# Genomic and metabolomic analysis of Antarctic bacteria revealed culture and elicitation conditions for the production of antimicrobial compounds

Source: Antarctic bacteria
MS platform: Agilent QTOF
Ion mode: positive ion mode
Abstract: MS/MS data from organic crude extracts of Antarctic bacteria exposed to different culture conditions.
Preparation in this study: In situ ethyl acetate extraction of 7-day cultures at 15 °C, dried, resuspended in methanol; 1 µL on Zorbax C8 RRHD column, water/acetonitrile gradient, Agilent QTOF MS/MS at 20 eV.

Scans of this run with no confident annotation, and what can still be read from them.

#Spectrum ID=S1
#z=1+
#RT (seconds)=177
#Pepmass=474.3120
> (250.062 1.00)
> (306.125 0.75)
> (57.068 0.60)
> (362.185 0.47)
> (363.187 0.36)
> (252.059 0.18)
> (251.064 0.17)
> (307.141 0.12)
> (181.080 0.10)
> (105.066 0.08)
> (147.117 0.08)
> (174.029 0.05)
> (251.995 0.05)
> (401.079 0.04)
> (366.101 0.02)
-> C28H45NO3P+; most likely C28H44NO3P as [M+H]+. No structure assigned. Likely class: Benzene and substituted derivatives. (p = 0.74).
Candidates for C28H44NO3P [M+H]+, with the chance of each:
CC(C)(C)c1ccc(OP(N)(=O)Oc2ccc(C(C)(C)C)cc2C(C)(C)C)c(C(C)(C)C)c1 (in silico): 0.18
something else: 0.82
Peak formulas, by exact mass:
57.068: C4H9+
147.117: C11H15+
250.062: C12H13NO3P+
306.125: C16H21NO3P+
362.185: C20H29NO3P+

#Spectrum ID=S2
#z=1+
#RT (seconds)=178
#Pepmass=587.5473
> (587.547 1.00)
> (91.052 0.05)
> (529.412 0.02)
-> Tentative composition C36H72N2NaO2+. This ion alone may not settle the call. (p = 0.77)

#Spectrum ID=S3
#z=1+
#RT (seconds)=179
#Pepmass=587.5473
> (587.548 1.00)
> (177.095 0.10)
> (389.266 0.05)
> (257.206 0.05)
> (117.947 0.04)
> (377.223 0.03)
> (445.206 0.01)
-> Composition C36H72N2NaO2+; not identified further. This ion alone may not settle the call.

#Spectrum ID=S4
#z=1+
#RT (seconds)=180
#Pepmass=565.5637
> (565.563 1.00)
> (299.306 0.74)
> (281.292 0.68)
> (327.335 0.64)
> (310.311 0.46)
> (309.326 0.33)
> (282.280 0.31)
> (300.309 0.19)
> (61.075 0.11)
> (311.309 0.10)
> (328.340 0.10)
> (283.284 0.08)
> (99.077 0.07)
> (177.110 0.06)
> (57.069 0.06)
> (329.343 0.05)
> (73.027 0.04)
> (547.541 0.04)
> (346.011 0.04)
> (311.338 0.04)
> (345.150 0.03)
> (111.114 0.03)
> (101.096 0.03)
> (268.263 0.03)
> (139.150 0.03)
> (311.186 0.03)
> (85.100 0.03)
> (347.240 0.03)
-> Tentatively N-[2-(hexadecanoylamino)ethyl]octadecanamide, CCCCCCCCCCCCCCCCCC(=O)NCCNC(=O)CCCCCCCCCCCCCCC or a related isomer (C36H72N2O2, [M+H]+). (p = 0.70).
Candidates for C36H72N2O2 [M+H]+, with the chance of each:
N-[2-(hexadecanoylamino)ethyl]octadecanamide, CCCCCCCCCCCCCCCCCC(=O)NCCNC(=O)CCCCCCCCCCCCCCC: 0.70
something else: 0.30
Peak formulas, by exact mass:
57.069: C4H9+
61.075: C2H9N2+
73.027: C3H5O2+
101.096: C6H13O+
268.263: C17H34NO+
281.292: C18H37N2+
282.280: C18H36NO+
299.306: C18H39N2O+
309.326: C20H41N2+
310.311: C20H40NO+
311.338: C20H43N2+
327.335: C20H43N2O+
329.343: C21H45O2+
565.563: C36H73N2O2+ (precursor)

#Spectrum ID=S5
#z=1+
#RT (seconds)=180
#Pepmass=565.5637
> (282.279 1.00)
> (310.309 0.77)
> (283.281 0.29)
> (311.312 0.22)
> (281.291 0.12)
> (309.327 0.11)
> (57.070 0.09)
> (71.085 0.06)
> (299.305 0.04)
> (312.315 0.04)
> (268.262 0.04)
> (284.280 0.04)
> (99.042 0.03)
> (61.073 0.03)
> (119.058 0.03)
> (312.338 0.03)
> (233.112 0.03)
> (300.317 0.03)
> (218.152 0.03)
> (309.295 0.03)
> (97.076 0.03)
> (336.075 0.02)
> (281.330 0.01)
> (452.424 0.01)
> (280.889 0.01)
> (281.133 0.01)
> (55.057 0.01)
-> [M+H]+ of C36H72N2O2; probably N-[2-(hexadecanoylamino)ethyl]octadecanamide, CCCCCCCCCCCCCCCCCC(=O)NCCNC(=O)CCCCCCCCCCCCCCC or a near isomer. (p = 0.71).
Candidates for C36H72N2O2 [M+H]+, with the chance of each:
N-[2-(hexadecanoylamino)ethyl]octadecanamide, CCCCCCCCCCCCCCCCCC(=O)NCCNC(=O)CCCCCCCCCCCCCCC: 0.71
something else: 0.29
Peak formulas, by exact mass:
57.070: C4H9+
71.085: C5H11+
281.291: C18H37N2+
282.279: C18H36NO+
299.305: C18H39N2O+
309.327: C20H41N2+
310.309: C20H40NO+

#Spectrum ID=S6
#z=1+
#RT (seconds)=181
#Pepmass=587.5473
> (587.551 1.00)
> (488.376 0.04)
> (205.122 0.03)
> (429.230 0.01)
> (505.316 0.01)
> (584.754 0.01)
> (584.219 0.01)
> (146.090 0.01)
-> Composition C36H72N2NaO2+; not identified further. This ion alone may not settle the call.

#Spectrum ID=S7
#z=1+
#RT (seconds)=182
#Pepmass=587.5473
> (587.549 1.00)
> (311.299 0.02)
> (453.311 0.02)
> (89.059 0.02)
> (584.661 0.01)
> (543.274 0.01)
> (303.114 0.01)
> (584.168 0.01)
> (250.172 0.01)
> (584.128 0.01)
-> Tentative composition C36H72N2NaO2+. This ion alone may not settle the call.

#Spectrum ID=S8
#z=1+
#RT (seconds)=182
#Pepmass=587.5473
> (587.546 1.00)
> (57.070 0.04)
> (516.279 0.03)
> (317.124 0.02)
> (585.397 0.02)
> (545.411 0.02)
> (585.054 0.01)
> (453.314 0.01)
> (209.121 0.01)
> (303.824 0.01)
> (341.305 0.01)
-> Composition C36H72N2NaO2+; not identified further. This ion alone may not settle the call.

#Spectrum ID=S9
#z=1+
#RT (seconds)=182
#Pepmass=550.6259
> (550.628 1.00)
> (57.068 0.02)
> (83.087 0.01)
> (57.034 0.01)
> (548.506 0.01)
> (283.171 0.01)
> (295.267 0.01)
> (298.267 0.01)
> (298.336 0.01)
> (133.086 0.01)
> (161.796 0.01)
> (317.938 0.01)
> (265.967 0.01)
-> Tentative composition C38H80N+.

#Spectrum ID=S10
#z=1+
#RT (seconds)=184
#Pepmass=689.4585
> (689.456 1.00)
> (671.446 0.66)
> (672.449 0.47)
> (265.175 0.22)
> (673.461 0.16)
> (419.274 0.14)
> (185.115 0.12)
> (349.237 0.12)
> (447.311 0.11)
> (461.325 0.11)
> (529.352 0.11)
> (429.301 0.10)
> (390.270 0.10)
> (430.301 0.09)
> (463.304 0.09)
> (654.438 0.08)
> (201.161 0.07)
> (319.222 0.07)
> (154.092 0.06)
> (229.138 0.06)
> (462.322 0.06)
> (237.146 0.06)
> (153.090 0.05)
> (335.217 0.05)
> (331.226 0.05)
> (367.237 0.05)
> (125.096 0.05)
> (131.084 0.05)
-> Mass differences fit H2O to 671.446. Tentative formulas, best first: C38H66NaO9+ (97% of fragment height). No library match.

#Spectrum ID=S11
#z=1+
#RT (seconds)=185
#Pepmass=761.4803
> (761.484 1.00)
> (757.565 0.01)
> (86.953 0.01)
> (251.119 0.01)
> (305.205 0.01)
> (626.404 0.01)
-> Composition C41H70NaO11+; not identified further. This ion alone may not settle the call.

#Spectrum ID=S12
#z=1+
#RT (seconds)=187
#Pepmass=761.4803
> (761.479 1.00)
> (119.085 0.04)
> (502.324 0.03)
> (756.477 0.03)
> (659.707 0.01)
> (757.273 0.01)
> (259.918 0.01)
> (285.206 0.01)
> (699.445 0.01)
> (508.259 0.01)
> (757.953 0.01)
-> Tentatively COC1CC(CCC2CCC(C)C(C(C)C(=O)O)O2)OC2(OC(C)(C3CCC(C)(C4OC(C5OC(O)(CO)C(C)CC5C)CC4C)O3)CC2C)C1C or a related isomer (C41H70O11, [M+Na]+). This ion alone may not settle the call. (p = 0.51).
Peak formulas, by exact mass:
119.085: C9H11+
285.206: C16H29O4+
761.479: C41H70NaO11+ (precursor)

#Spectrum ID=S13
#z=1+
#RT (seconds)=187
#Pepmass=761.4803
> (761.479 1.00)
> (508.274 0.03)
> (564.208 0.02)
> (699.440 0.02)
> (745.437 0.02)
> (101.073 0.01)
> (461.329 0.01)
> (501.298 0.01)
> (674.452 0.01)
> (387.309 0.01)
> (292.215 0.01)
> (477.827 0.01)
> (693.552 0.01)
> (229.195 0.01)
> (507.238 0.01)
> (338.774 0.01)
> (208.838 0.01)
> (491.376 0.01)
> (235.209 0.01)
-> Composition C41H70NaO11+; not identified further. This ion alone may not settle the call.

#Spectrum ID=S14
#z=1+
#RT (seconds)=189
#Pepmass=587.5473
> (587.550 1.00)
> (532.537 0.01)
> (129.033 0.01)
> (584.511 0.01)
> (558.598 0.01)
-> Composition C36H72N2NaO2+; not identified further. This ion alone may not settle the call.

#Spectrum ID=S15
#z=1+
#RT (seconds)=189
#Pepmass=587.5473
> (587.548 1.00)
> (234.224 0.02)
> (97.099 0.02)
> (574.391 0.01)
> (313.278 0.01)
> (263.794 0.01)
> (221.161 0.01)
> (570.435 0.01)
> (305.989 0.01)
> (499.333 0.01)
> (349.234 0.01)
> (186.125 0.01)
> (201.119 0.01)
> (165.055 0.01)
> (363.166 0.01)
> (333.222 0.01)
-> Composition C36H72N2NaO2+; not identified further. This ion alone may not settle the call.

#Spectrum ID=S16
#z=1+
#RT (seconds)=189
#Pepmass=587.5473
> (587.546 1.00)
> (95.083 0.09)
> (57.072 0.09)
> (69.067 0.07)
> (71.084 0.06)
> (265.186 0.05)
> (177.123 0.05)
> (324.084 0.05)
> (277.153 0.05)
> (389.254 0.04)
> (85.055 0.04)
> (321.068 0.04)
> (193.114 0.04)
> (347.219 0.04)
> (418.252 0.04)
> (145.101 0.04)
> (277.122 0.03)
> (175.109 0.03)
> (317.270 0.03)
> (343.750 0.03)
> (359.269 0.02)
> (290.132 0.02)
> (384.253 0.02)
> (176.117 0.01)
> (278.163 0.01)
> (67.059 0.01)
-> Composition C36H72N2NaO2+; not identified further. This ion alone may not settle the call.

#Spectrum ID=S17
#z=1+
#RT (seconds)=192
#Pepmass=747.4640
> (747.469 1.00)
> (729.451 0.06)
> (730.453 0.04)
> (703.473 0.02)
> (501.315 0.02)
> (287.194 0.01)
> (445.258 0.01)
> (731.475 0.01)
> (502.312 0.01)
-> Likely Nigericin, COC1CC(CC2CCC(C)C(C(C)C(=O)O)O2)OC2(OC(C)(C3CCC(C)(C4OC(C5OC(O)(CO)C(C)CC5C)CC4C)O3)CC2C)C1C (C40H68O11, [M+Na]+). (p = 0.70).
Candidates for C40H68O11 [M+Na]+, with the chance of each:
Nigericin, COC1CC(CC2CCC(C)C(C(C)C(=O)O)O2)OC2(OC(C)(C3CCC(C)(C4OC(C5OC(O)(CO)C(C)CC5C)CC4C)O3)CC2C)C1C: 0.70
CC1CC(C)C(O)(CO)OC1C1CC(C)C(C2(C)CCC(C3(C)CC(C)C4(OC(CC5CCC(C)C(C(C)C(=O)O)O5)CC(CO)C4C)O3)O2)O1: 0.03
something else: 0.27
Peak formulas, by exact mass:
703.473: C39H68NaO9+ (loss of CO2)
729.451: C40H66NaO10+ (loss of H2O)
747.469: C40H68NaO11+ (precursor)

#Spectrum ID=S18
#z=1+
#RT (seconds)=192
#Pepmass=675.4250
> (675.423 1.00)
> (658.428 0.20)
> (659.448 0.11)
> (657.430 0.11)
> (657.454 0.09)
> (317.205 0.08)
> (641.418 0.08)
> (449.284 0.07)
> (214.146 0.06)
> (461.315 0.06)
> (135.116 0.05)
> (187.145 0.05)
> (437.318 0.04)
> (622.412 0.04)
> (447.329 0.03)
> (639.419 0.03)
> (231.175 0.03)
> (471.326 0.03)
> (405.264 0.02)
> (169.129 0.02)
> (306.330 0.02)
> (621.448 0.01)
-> Tentative composition C40H60NaO7+. This scan alone may not settle the call.

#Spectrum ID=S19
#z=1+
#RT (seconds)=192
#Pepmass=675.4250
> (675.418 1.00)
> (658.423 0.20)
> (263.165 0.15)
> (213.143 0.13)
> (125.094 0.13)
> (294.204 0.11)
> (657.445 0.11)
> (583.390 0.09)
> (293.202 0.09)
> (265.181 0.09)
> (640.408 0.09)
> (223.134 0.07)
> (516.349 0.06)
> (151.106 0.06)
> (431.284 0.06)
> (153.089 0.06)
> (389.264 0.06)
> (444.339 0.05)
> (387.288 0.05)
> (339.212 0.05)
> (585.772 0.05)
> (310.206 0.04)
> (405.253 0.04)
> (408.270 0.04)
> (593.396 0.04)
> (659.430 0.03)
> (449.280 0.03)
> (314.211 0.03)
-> Tentative composition C40H60NaO7+. This scan alone may not settle the call. (p = 0.74).
Peak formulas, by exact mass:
223.134: C13H19O3+
263.165: C16H23O3+
265.181: C16H25O3+
583.390: C34H56NaO6+ (loss of C6H4O)
675.418: C40H60NaO7+ (precursor)
